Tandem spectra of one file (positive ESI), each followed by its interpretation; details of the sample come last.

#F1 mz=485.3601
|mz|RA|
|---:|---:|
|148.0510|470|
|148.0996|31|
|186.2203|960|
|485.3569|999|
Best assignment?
Ion formula C29H50NaO4+; adduct and structure open. This ion alone may not settle the call. It comes off at 379 s.

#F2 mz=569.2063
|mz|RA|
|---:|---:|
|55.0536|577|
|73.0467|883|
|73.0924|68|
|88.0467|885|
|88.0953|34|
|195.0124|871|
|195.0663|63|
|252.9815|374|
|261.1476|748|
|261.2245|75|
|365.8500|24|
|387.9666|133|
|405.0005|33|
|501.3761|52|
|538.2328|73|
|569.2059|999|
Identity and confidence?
Tentative composition C30H34ClN2O7+. This scan alone may not settle the call. It comes off at 369 s.

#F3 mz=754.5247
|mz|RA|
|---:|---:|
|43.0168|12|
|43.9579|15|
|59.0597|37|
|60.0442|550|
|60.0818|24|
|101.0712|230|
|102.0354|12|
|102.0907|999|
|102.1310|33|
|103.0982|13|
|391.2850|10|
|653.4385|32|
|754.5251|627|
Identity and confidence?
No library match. No confident formula. Small ions: 101.0712 C4H9N2O+, 60.0442 C2H6NO+. It comes off at 403 s.

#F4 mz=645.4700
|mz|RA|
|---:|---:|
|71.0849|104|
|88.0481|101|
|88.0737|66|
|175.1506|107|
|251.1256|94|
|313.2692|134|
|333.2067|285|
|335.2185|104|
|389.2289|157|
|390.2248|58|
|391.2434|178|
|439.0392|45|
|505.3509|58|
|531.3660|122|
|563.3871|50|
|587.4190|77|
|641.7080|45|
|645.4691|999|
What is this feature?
Tentative composition C39H65O7+. This scan alone may not settle the call. It comes off at 390 s.

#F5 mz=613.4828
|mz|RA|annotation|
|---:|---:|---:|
|135.1161|66|C10H15+|
|157.0998|46|C12H13+|
|189.1624|63|C14H21+|
|213.1472|40|C12H21O3+|
|251.1985|58|C16H27O2+|
|255.1930|69|C15H27O3+|
|261.2244|54||
|267.2126|54||
|295.2225|52||
|333.2389|102||
|335.2578|205|C21H35O3+|
|337.2736|139|C21H37O3+|
|349.2360|53|C21H33O4+|
|433.2902|49||
|503.4197|45|C36H55O+ (loss of C3H10O4)|
|529.3867|79|C33H53O5+ (loss of C6H12)|
|595.4718|152|C39H63O4+ (loss of H2O)|
|613.4820|999|C39H65O5+ precursor|
Annotation?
Ion C39H65O5+, likely [M+H]+ of C39H64O5; structure open. Likely class: Glycerolipids. It comes off at 388 s.

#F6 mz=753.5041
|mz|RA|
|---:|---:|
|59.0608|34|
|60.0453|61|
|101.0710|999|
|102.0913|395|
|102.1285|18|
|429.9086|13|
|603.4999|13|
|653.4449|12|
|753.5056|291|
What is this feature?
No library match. No confident formula. Small ions: 101.0710 C4H9N2O+, 60.0453 C2H6NO+. It comes off at 404 s.

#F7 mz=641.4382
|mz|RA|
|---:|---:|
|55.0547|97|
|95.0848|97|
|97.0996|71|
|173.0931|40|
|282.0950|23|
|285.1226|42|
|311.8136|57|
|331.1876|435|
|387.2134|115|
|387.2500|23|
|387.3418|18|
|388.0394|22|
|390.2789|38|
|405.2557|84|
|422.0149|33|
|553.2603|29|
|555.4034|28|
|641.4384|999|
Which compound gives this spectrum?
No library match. No confident formula. Small ions: 95.0848 C7H11+, 55.0547 C4H7+. It comes off at 383 s.

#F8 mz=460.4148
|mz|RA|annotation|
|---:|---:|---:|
|71.0859|31||
|85.1002|27||
|121.0643|999|C8H9O+|
|121.1050|31||
|138.0917|649|C8H12NO+|
|138.1514|29||
|322.1663|11||
|366.3727|12||
|373.2328|23||
|460.4154|467|C30H54NO2+ precursor|
What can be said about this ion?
[M+H]+ of C30H53NO2; probably N-Docosanoyltyramine, CCCCCCCCCCCCCCCCCCCCCC(=O)NCCc1ccc(O)cc1 or a near isomer. It comes off at 398 s.
Structure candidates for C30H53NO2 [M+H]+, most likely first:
- 45% N-Docosanoyltyramine, CCCCCCCCCCCCCCCCCCCCCC(=O)NCCc1ccc(O)cc1
- 55% something else

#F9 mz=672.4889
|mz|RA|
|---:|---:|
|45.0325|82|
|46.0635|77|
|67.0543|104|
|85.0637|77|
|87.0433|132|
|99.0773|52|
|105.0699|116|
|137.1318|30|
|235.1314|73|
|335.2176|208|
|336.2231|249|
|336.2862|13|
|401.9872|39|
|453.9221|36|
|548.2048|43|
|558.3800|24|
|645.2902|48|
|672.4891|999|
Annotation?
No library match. No confident formula. Small ions: 137.1318 C10H17+, 105.0699 C8H9+, 87.0433 C4H7O2+, 67.0543 C5H7+, 45.0325 C2H5O+. It comes off at 384 s.

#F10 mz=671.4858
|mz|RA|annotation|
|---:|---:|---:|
|45.0320|40||
|67.0547|21||
|87.0432|44|C4H7O2+|
|93.0702|42|C7H9+|
|95.0840|32||
|135.1156|37|C10H15+|
|215.0803|38||
|221.1123|26||
|251.1225|17||
|335.1149|17||
|335.2187|570||
|337.2734|99|C21H37O3+|
|391.2455|181||
|531.3646|58||
|557.3781|41|C32H54NaO6+ (loss of C7H14O)|
|574.6501|13||
|604.1528|13||
|671.4854|999|C39H68NaO7+ precursor|
What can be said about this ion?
Tentative composition C39H68NaO7+. This scan alone may not settle the call. It comes off at 381 s.
Structure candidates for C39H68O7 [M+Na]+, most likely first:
- 16% Uvaricin, CCCCCCCCCCC(OC(C)=O)C1CCC(C2CCC(C(O)CCCCCCCCCCCCC3=CC(C)OC3=O)O2)O1
- 3% CCCCCCCCCCCCC(OC(C)=O)C1CCC(C(CCCCCCCCCCCCC2=CC(C)OC2=O)OC(C)=O)O1
- 3% CCCCCCCCCCC(OC(C)=O)C1CCC(C2CCC(C(O)CCCCCCCCCCCCC3C=C(C)OC3=O)O2)O1
- 78% something else

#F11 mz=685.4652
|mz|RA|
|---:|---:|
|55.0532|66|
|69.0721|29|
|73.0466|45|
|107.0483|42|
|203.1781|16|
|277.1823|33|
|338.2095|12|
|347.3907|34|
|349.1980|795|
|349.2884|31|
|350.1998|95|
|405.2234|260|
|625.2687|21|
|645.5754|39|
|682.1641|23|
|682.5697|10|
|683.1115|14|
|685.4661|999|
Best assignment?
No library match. Candidate ion formulas, none certain: C41H65O8+, score 0.19. Small ions: 55.0532 C4H7+. It comes off at 385 s.

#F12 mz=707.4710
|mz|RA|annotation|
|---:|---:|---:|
|84.0891|12||
|109.1009|32|C8H13+|
|111.0810|14||
|121.1006|14||
|137.0943|14||
|205.1940|13||
|269.2114|12||
|282.0493|13||
|309.2002|21||
|325.2369|100|C19H33O4+|
|365.2278|14||
|383.2407|564||
|383.3423|16||
|429.1336|11||
|491.0497|14||
|615.2217|12||
|671.4899|13||
|707.4729|999|C38H68NaO10+ precursor|
Identity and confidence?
Tentative composition C38H68NaO10+. This ion alone may not settle the call. It comes off at 373 s.

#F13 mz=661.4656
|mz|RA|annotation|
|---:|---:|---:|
|43.0530|22||
|57.0704|24||
|69.0694|47|C5H9+|
|71.0844|15||
|95.0851|26||
|137.0600|14||
|203.1750|31||
|313.2739|74|C19H37O3+|
|319.3011|13||
|349.1987|807||
|349.2876|21||
|383.2496|10||
|403.1803|30||
|405.2232|256|C21H34NaO6+|
|405.3162|15||
|406.2285|72||
|406.6720|17||
|661.4642|999|C37H66NaO8+ precursor|
Which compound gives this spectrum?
Tentatively CCCCCC(O)C=CC1C(O)CC(O)C1CC=CCC(=O)OC(CO)COC(=O)CCCCCCCCCCCCC(C)C or a related isomer (C37H66O8, [M+Na]+). It comes off at 399 s.
Structure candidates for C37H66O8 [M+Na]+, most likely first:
- 16% CCCCCC(O)C=CC1C(O)CC(O)C1CC=CCC(=O)OCC(O)COC(=O)CCCCCCCCCCCCC(C)C
- 9% CCCCCCCCCCCCCCCC(=O)OCC(O)COC(=O)CC=CCC1C(O)CC(O)C1C=CC(O)CCCCC
- 3% CCCCCC(O)C=CC1C(O)CC(O)C1CC=CCC(=O)OC(CO)COC(=O)CCCCCCCCCCCCC(C)C
- 3% CCCCCCCCCCCCCCCC(=O)OCC(CO)OC(=O)CC=CCC1C(O)CC(O)C1C=CC(O)CCCCC
- 69% something else

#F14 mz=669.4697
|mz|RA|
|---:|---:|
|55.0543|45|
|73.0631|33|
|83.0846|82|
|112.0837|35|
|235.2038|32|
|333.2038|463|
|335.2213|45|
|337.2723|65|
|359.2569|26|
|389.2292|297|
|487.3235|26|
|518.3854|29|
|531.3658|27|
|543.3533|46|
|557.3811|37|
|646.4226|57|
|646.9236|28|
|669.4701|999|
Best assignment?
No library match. Candidate ion formulas, none certain: C36H65N2O9+, score 0.62. Top candidate: [M+H]+ of C36H64N2O9. Under C36H65N2O9+: main product ions: 543.3533 C29H51O9+, 531.3658 C27H51N2O8+, 487.3235 C26H47O8+, 389.2292 C18H33N2O7+, 359.2569 C23H35O3+, 337.2723 C21H37O3+, 335.2213 C20H31O4+, 333.2038 C20H29O4+, 235.2038 C16H27O+, 83.0846 C6H11+, 55.0543 C4H7+. It comes off at 371 s.

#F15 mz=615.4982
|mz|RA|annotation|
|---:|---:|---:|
|81.0695|37|C6H9+|
|95.0859|33|C7H11+|
|123.1174|30|C9H15+|
|137.1300|30||
|161.1334|28||
|165.1627|49|C12H21+|
|259.2043|62|C18H27O+|
|261.2226|65|C18H29O+|
|263.2392|40||
|291.1971|30||
|315.2656|30|C22H35O+|
|317.2871|30||
|335.2587|116|C21H35O3+|
|337.2732|102|C21H37O3+|
|353.2722|32||
|541.4619|29|C36H61O3+ (loss of C3H6O2)|
|597.4895|243|C39H65O4+ (loss of H2O)|
|615.5001|999|C39H67O5+ precursor|
Identity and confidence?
Ion C39H67O5+, likely [M+H]+ of C39H66O5; structure open. It comes off at 366 s.

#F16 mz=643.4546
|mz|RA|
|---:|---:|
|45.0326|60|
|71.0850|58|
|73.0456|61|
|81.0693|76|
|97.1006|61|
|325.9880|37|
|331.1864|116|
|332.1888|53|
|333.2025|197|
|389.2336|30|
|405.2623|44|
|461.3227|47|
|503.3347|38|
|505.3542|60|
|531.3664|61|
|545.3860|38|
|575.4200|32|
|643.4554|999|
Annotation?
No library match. No confident formula. Small ions: 97.1006 C7H13+, 81.0693 C6H9+, 71.0850 C5H11+, 45.0326 C2H5O+. It comes off at 372 s.

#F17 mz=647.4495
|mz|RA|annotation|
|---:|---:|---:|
|43.0538|15||
|57.0686|18||
|71.0855|25||
|85.0993|17||
|95.0837|29||
|109.1007|17||
|137.0601|16||
|257.2470|28||
|313.2720|57|C19H37O3+|
|317.1700|13||
|335.1829|860||
|336.1859|26||
|391.2094|406|C20H32NaO6+|
|391.3099|12||
|392.2137|46||
|454.3007|11||
|571.1181|12||
|647.4507|999|C36H64NaO8+ precursor|
What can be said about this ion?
Ion C36H64NaO8+, likely [M+Na]+ of C36H64O8; structure open. It comes off at 368 s.

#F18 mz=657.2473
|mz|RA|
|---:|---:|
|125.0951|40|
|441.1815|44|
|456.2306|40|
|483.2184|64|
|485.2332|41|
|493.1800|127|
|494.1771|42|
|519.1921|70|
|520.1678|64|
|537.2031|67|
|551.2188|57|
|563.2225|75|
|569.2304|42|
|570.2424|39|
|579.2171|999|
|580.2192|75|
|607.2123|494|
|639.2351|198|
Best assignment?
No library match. Candidate ion formulas, none certain: C41H37O8+, score 0.66. Top candidate: [M+H]+ of C41H36O8. Under C41H37O8+: assigned ions: 639.2351 C41H35O7+, 607.2123 C40H31O6+, 579.2171 C39H31O5+, 569.2304 C38H33O5+, 563.2225 C39H31O4+, 551.2188 C38H31O4+, 537.2031 C37H29O4+, 519.1921 C37H27O3+, 493.1800 C35H25O3+, 483.2184 C31H31O5+, 441.1815 C32H25O2+, 125.0951 C8H13O+. Mass differences fit H2O to 639.2351. It comes off at 382 s.

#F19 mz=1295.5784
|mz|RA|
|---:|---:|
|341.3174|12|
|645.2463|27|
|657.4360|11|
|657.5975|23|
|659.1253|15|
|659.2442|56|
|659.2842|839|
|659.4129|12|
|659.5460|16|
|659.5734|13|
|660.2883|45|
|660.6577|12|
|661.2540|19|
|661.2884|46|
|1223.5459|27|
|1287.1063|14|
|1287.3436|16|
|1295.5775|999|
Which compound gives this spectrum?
Tentative composition C74H80N8NaO12+. This ion alone may not settle the call. It comes off at 355 s.

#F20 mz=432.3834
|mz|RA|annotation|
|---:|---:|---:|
|43.0533|10|C3H7+|
|71.0869|12||
|77.0391|12|C6H5+|
|88.0756|12|C4H10NO+|
|103.0538|8|C8H7+|
|109.1011|10|C8H13+|
|121.0647|135|C8H9O+|
|122.0682|11||
|138.0913|189|C8H12NO+|
|138.1373|6||
|139.0944|14||
|432.3844|999|C28H50NO2+ precursor|
Best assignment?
[M+H]+ of C28H49NO2; probably N-[2-(4-hydroxyphenyl)ethyl]icosanamide, CCCCCCCCCCCCCCCCCCCC(=O)NCCc1ccc(O)cc1 or a near isomer. It comes off at 367 s.
Structure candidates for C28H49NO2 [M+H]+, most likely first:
- 49% N-[2-(4-hydroxyphenyl)ethyl]icosanamide, CCCCCCCCCCCCCCCCCCCC(=O)NCCc1ccc(O)cc1
- 51% something else

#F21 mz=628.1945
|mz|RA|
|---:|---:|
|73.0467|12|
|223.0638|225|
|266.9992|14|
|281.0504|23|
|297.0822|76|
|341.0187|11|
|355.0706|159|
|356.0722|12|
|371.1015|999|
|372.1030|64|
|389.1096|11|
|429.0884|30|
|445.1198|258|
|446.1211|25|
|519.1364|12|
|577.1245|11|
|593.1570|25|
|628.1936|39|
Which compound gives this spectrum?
Reads as siloxane background ion. It comes off at 358 s.

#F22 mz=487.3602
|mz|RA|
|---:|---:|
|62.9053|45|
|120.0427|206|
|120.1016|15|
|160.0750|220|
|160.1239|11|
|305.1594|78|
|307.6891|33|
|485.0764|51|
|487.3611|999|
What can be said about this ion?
Tentative composition C25H52NaO7+. This scan alone may not settle the call. It comes off at 395 s.

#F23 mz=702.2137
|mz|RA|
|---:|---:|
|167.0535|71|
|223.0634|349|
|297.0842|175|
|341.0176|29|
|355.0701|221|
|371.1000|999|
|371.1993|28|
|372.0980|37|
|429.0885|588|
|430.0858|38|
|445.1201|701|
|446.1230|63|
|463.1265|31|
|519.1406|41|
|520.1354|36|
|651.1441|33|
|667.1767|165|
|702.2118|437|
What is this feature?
Reads as siloxane background ion. This scan alone may not settle the call. It comes off at 391 s.

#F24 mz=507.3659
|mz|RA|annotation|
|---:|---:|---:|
|45.0321|169||
|57.0328|310|C3H5O+|
|57.0681|436||
|71.0867|909||
|80.0522|106||
|81.0687|323|C6H9+|
|83.0851|898|C6H11+|
|95.0848|292|C7H11+|
|97.1019|241|C7H13+|
|103.0758|436|C5H11O2+|
|109.1005|227|C8H13+|
|123.1168|598|C9H15+|
|195.0991|378|C9H16NaO3+|
|215.7510|116||
|229.1446|439|C12H21O4+|
|313.2748|999|C19H37O3+ (loss of C9H15NaO3)|
|440.7544|149||
|507.3685|260|C28H52NaO6+ precursor|
Best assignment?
Tentative composition C28H52NaO6+. It comes off at 354 s.

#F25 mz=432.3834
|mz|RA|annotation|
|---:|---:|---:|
|121.0646|120|C8H9O+|
|138.0914|150|C8H12NO+|
|432.3850|999|C28H50NO2+ precursor|
What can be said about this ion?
Tentatively N-[2-(4-hydroxyphenyl)ethyl]icosanamide, CCCCCCCCCCCCCCCCCCCC(=O)NCCc1ccc(O)cc1 or a related isomer (C28H49NO2, [M+H]+). It comes off at 365 s.
Structure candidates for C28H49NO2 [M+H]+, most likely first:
- 22% N-[2-(4-hydroxyphenyl)ethyl]icosanamide, CCCCCCCCCCCCCCCCCCCC(=O)NCCc1ccc(O)cc1
- 19% N-[2-(2-hydroxyphenyl)ethyl]icosanamide, CCCCCCCCCCCCCCCCCCCC(=O)NCCc1ccccc1O
- 59% something else

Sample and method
Organism or sample type: Thapsia garganica
Preparation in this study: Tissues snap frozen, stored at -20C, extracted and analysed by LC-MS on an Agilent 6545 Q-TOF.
Title: Thapsia Chemical Defense
